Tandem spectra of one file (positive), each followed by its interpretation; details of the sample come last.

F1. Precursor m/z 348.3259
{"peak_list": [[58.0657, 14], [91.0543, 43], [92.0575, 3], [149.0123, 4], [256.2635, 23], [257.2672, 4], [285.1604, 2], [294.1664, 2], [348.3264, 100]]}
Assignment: Ion C23H42NO+, likely [M]+ of C23H42NO; structure open. Likely class: Benzene and substituted derivatives. Retention time: 4.4 min.
Fragment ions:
  58.0657 = C3H8N+
  91.0543 = C7H7+
  256.2635 = C16H34NO+ (C7H8 lost)
  348.3264 = precursor
Structure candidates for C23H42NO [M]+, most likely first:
  16% CCCCCCCCCCCCC(O)C[N+](C)(C)Cc1ccccc1 (in silico)
  84% something else

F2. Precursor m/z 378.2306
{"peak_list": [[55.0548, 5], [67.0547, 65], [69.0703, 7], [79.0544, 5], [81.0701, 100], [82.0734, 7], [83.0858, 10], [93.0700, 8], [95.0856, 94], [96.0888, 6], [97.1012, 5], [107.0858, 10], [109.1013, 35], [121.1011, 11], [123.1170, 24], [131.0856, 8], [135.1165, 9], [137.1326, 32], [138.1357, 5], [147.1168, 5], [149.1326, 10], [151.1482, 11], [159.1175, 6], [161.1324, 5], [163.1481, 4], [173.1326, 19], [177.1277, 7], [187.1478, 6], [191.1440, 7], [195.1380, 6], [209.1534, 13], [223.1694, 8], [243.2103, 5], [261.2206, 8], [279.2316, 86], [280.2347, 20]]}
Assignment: Ion C18H36NO5S+, likely [M+NH4]+ of C18H32O5S; structure open. Retention time: 4.4 min.
Fragment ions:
  55.0548 = C4H7+
  67.0547 = C5H7+
  69.0703 = C5H9+
  79.0544 = C6H7+
  81.0701 = C6H9+
  83.0858 = C6H11+
  93.0700 = C7H9+
  95.0856 = C7H11+
  97.1012 = C7H13+
  107.0858 = C8H11+
  109.1013 = C8H13+
  121.1011 = C9H13+
  123.1170 = C9H15+
  131.0856 = C10H11+
  135.1165 = C10H15+
  137.1326 = C10H17+
  147.1168 = C11H15+
  149.1326 = C11H17+
  151.1482 = C11H19+
  159.1175 = C12H15+
  161.1324 = C12H17+
  163.1481 = C12H19+
  173.1326 = C13H17+
  177.1277 = C12H17O+
  187.1478 = C14H19+
  191.1440 = C13H19O+
  195.1380 = C12H19O2+
  209.1534 = C13H21O2+
  223.1694 = C14H23O2+
  279.2316 = C18H31O2+ (H5NO3S lost)

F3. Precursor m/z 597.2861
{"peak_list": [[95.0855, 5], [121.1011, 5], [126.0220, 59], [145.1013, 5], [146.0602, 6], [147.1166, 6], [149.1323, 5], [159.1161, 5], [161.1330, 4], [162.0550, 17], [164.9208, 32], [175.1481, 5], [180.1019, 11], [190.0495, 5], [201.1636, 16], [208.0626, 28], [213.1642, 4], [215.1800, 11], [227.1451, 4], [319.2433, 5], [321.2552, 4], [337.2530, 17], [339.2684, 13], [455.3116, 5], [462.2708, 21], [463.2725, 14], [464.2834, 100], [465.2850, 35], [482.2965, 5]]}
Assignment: [M+NH4]+ of C26H45NO9S2; probably Taurochenodeoxycholic acid 3-sulfate, CC(CCC(=O)NCCS(=O)(=O)O)C1CCC2C3C(O)CC4CC(OS(=O)(=O)O)CCC4(C)C3CCC12C or a near isomer. Likely class: Steroids and steroid derivatives. Retention time: 4.4 min.
Fragment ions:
  95.0855 = C7H11+
  121.1011 = C9H13+
  126.0220 = C2H8NO3S+
  145.1013 = C11H13+
  146.0602 = C9H8NO+
  147.1166 = C11H15+
  149.1323 = C11H17+
  159.1161 = C12H15+
  161.1330 = C12H17+
  162.0550 = C9H8NO2+
  175.1481 = C13H19+
  180.1019 = C10H14NO2+
  190.0495 = C10H8NO3+
  201.1636 = C15H21+
  208.0626 = C7H14NO4S+
  213.1642 = C16H21+
  215.1800 = C16H23+
  339.2684 = C24H35O+
  463.2725 = C23H43O7S+
  482.2965 = C23H48NO5S2+
Structure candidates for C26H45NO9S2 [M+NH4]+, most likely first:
  27% Taurochenodeoxycholic acid 3-sulfate, CC(CCC(=O)NCCS(=O)(=O)O)C1CCC2C3C(O)CC4CC(OS(=O)(=O)O)CCC4(C)C3CCC12C
  8% taurodeoxycholic acid 3-sulfate, CC(CCC(=O)NCCS(=O)(=O)O)C1CCC2C3CCC4CC(OS(=O)(=O)O)CCC4(C)C3CC(O)C12C
  4% Taurochenodeoxycholic acid 7-sulfate, CC(CCC(=O)NCCS(=O)(=O)O)C1CCC2C3C(OS(=O)(=O)O)CC4CC(O)CCC4(C)C3CCC12C
  61% something else

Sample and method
Sample origin: Mus musculus
Instrument: Q Exactive
Preparation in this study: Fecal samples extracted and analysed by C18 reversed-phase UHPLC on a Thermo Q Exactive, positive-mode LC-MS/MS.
Treatment: control (no sleep disruption)
Method: C18 RP UHPLC, Q Exactive, positive mode
Material: feces
Time: day 4 of sleep disruption
Medium: high-fat diet
Strain: C57BL/6N
Latitude and longitude as deposited: 42.06 N, 87.67 W
Study: ONR MouseStudy
